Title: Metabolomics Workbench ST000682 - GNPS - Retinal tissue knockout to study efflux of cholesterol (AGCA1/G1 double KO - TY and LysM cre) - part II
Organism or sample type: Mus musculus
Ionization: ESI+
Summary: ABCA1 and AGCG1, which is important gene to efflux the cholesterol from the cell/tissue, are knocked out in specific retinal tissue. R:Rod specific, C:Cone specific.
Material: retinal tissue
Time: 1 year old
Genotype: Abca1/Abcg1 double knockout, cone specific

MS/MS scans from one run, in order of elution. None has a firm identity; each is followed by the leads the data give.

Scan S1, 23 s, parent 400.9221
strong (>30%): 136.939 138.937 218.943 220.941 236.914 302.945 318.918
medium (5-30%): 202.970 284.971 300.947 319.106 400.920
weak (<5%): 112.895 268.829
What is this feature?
Likely inorganic or metal-containing ion. Estimated probability 0.80.

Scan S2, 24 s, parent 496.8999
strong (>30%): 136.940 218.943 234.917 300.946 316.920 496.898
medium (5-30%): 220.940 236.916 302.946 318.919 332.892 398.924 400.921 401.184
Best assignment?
Likely inorganic or metal-containing ion. Estimated probability 0.80.

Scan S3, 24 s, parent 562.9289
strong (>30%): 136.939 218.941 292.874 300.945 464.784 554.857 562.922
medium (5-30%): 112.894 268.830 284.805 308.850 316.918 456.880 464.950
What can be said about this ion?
Likely inorganic or metal-containing ion. Estimated probability 0.80.

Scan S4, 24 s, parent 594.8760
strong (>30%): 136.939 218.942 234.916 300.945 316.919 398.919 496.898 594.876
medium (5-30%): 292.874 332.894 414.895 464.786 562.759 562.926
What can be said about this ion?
Likely inorganic or metal-containing ion. Estimated probability 0.80.

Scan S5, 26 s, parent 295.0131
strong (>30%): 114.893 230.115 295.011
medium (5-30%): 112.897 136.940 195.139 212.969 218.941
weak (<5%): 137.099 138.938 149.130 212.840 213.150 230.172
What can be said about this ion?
Likely inorganic or metal-containing ion. A better scan would help confirm this. Estimated probability 0.78.

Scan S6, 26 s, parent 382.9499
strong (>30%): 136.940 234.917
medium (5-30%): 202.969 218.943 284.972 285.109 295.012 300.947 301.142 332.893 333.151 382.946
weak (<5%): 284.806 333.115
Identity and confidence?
Likely inorganic or metal-containing ion. Estimated probability 0.80.

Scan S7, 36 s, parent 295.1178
strong (>30%): 133.065 [C9H9O+] 247.080
medium (5-30%): 97.030 123.082 149.023 [C8H5O3+] 155.017 187.144 249.221 277.218
weak (<5%): 121.100 127.040 247.130 247.156 277.149
Identity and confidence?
Ion formula C15H19O6+; adduct and structure open. A better scan would help confirm this. Estimated probability 0.98.

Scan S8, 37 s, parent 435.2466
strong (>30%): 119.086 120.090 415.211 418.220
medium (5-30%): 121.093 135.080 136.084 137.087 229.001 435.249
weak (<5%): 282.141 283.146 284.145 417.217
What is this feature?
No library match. Formula: undetermined. Neutral losses: NH3 to 418.220. By mass alone: 119.086 C9H11+.

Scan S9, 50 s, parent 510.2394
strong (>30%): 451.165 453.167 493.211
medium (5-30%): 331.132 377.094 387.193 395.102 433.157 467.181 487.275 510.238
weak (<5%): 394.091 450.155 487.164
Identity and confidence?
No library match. Candidate ion formulas, none certain: C31H32N3O4+, score 0.79. If C31H32N3O4+: assigned ions: 493.211 C31H29N2O4+, 451.165 C28H23N2O4+, 433.157 C28H21N2O3+, 395.102 C24H15N2O4+, 331.132 C22H19O3+. Neutral losses: NH3 to 493.211, C3H9N to 451.165.

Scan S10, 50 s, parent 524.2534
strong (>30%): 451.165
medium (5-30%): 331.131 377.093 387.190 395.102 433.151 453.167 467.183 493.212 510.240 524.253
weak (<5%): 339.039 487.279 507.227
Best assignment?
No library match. Formula: undetermined. Neutral losses: CH5N to 493.212.

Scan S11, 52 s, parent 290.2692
strong (>30%): 230.248 [C14H32NO+ (C2H4O2 lost)] 290.269 [C16H36NO3+ precursor]
medium (5-30%): 242.246
weak (<5%): 57.073 74.063 88.076 118.084 122.080 149.136 171.119 191.153 191.182 212.237 [C14H30N+ (C2H6O3 lost)] 273.192
Annotation?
Tentative composition C16H36NO3+. Estimated probability 0.88.
Candidates for C16H36NO3 [M]+, with the chance of each: dodecyl-hydroxy-bis(2-hydroxyethyl)azanium, CCCCCCCCCCCC[N+](O)(CCO)CCO: 0.07; CCCCCCCCCCCC[N+](CO)(CO)CCO (in silico): 0.06; not listed: 0.87

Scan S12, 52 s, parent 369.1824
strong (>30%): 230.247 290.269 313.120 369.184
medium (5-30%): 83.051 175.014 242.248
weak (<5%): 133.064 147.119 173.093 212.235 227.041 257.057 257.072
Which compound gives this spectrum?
Tentative composition C21H25N2O4+. A better scan would help confirm this. Some main peaks are unassigned, so the spectrum may be mixed.

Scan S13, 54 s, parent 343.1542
strong (>30%): 163.075 [C10H11O2+ from *CC(C)OC(=O)c1ccccc1] 301.140 304.298
medium (5-30%): 105.034 [C7H5O+ benzoyl] 212.235 343.151 [C20H23O5+ precursor]
weak (<5%): 198.987 251.128 251.189 287.216 304.179 304.211
Annotation?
[M+H]+ of C20H22O5, probably Di(propylene glycol) dibenzoate, CC(COCC(C)OC(=O)c1ccccc1)OC(=O)c1ccccc1. Estimated probability 0.82.
Candidates for C20H22O5 [M+H]+, with the chance of each: Di(propylene glycol) dibenzoate, CC(COCC(C)OC(=O)c1ccccc1)OC(=O)c1ccccc1: 0.82; not listed: 0.18

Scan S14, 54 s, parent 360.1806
strong (>30%): 163.075 [C10H11O2+]
medium (5-30%): 105.034 [C7H5O+] 343.154 [C20H23O5+ (NH3 lost)]
weak (<5%): 301.142 [C18H21O4+ (C2H5NO lost)] 304.298 360.179 [C20H26NO5+ precursor]
What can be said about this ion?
Tentatively Di(propylene glycol) dibenzoate, CC(COCC(C)OC(=O)c1ccccc1)OC(=O)c1ccccc1 or a related isomer (C20H22O5, [M+NH4]+). Estimated probability 0.58.
Candidates for C20H22O5 [M+NH4]+, with the chance of each: Di(propylene glycol) dibenzoate, CC(COCC(C)OC(=O)c1ccccc1)OC(=O)c1ccccc1: 0.40; 3-(3-benzoyloxypropoxy)propyl benzoate, O=C(OCCCOCCCOC(=O)c1ccccc1)c1ccccc1: 0.08; 2-(2-benzoyloxypropoxy)propyl benzoate, CC(COC(=O)c1ccccc1)OCC(C)OC(=O)c1ccccc1: 0.04; 2-(1-benzoyloxypropan-2-yloxy)propyl benzoate, CC(COC(=O)c1ccccc1)OC(C)COC(=O)c1ccccc1: 0.03; not listed: 0.45

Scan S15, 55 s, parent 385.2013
strong (>30%): 133.065 [C9H9O+] 163.075 [C10H11O2+] 251.127 [C14H19O4+]
medium (5-30%): 343.153 [C20H23O5+ (C3H6 lost)] 372.245 372.310
weak (<5%): 233.116 235.130 301.141 319.260 337.187 355.100 360.182 385.198 [C23H29O5+ precursor]
Best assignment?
Likely formula C23H28O5 ([M+H]+, ion C23H29O5+). A better scan would help confirm this. Estimated probability 0.77.

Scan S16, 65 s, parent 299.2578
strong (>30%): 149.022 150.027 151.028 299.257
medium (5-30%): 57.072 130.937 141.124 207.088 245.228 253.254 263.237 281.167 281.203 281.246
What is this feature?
Likely formula C18H34O3 ([M+H]+, ion C18H35O3+).

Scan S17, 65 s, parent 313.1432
strong (>30%): 91.055 [C7H7+] 149.023 [C8H5O3+] 301.142
medium (5-30%): 205.086 [C12H13O3+] 313.143 [C19H21O4+ precursor]
weak (<5%): 65.040 121.029 239.070 263.233 299.259
What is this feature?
[M+H]+ of C19H20O4; probably Benzyl butyl phthalate, CCCCOC(=O)c1ccccc1C(=O)OCc1ccccc1 or a near isomer. Estimated probability 0.82.
Candidates for C19H20O4 [M+H]+, with the chance of each: Benzyl butyl phthalate, CCCCOC(=O)c1ccccc1C(=O)OCc1ccccc1: 0.21; not listed: 0.79

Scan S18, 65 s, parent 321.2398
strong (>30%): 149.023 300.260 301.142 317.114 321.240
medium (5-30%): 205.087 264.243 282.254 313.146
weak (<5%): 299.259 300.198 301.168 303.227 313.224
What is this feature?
Ion formula C18H34NaO3+; adduct and structure open. Another ion of the same compound would help confirm this. Some main peaks are unassigned, so the spectrum may be mixed.

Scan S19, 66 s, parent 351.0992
strong (>30%): 149.023 [C8H5O3+] 205.086 [C12H13O3+] 313.143 351.100 [C19H20KO4+ precursor]
medium (5-30%): 317.115 321.239
weak (<5%): 121.028 263.203 277.083 300.259 301.147 313.236 330.171 330.342
Identity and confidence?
[M+K]+ of C19H20O4; probably Benzyl butyl phthalate, CCCCOC(=O)c1ccccc1C(=O)OCc1ccccc1 or a near isomer. Another ion of the same compound would help confirm this. Estimated probability 0.76.

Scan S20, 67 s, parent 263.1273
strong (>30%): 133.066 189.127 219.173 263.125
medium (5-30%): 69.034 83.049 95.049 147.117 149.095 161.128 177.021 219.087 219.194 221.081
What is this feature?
Tentative composition C15H19O4+.

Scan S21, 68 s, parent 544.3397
strong (>30%): 184.073 [C5H15NO4P+] 385.275 [C25H37O3+] 526.294 544.342 [C28H51NO7P+ precursor]
medium (5-30%): 397.201
weak (<5%): 354.281 427.234 508.283
Annotation?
Probably LPC 20:4, C28H50NO7P, as [M+H]+. Estimated probability 0.72.

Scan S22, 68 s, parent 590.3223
strong (>30%): 531.247 [C27H41NaO7P+ (C3H9N lost)] 544.341 590.321 [C30H50NNaO7P+ precursor]
medium (5-30%): 146.980 184.072 385.275 [C25H37O3+] 407.256 526.290 572.434
weak (<5%): 313.266 397.203 555.302 555.414 572.348
Which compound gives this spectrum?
Tentative composition C30H50NNaO7P+. Estimated probability 0.83.

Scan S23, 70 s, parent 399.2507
strong (>30%): 299.163 [C12H28O6P+] 399.251 [C18H40O7P+ precursor]
medium (5-30%): 119.086 [C9H11+] 133.064 [C9H9O+] 135.080 [C9H11O+] 149.024 199.072 [C6H16O5P+] 263.237 281.247 299.259 [C18H35O3+ (H5O4P lost)] 317.114 337.209 337.232
weak (<5%): 136.085
What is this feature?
[M+H]+ of C18H39O7P; best candidate, uncertain: Tri(butoxyethyl)phosphate, CCCCOCCOP(=O)(OCCOCCCC)OCCOCCCC. Class: Organic phosphoric acids and derivatives. Estimated probability 0.58.
Candidates for C18H39O7P [M+H]+, with the chance of each: Tri(butoxyethyl)phosphate, CCCCOCCOP(=O)(OCCOCCCC)OCCOCCCC: 0.63; tris[2-(2-methylpropoxy)ethyl] phosphate, CC(C)COCCOP(=O)(OCCOCC(C)C)OCCOCC(C)C: 0.06; tris[1-(2-methylpropoxy)ethyl] phosphate, CC(C)COC(C)OP(=O)(OC(C)OCC(C)C)OC(C)OCC(C)C: 0.06; not listed: 0.25

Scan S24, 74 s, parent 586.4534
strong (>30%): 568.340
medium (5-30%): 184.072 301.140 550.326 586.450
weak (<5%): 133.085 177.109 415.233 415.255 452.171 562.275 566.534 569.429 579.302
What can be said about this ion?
Likely formula C29H60O10 ([M+NH4]+, ion C29H64NO10+). Some main peaks are unassigned, so the spectrum may be mixed.

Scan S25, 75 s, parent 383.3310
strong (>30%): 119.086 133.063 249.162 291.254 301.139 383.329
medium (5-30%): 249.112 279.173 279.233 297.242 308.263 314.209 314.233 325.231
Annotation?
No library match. Formula: undetermined. By mass alone: 119.086 C9H11+.

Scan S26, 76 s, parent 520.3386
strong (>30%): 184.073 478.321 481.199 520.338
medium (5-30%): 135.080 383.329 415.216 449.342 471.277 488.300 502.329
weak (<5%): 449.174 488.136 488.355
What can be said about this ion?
Tentative composition C26H51NO7P+.

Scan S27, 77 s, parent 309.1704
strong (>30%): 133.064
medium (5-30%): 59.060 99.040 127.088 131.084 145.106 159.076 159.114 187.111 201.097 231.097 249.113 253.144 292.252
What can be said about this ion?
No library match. Formula: undetermined. By mass alone: 59.060 C2H7N2+.

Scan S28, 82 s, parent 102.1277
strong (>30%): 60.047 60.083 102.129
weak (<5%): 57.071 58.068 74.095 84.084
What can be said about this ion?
Tentative composition C6H16N+. Some main peaks are unassigned, so the spectrum may be mixed.

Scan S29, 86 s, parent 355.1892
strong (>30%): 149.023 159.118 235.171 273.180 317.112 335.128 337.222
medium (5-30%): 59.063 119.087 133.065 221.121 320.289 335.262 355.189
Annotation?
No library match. Formula: undetermined. By mass alone: 159.118 C12H15+.
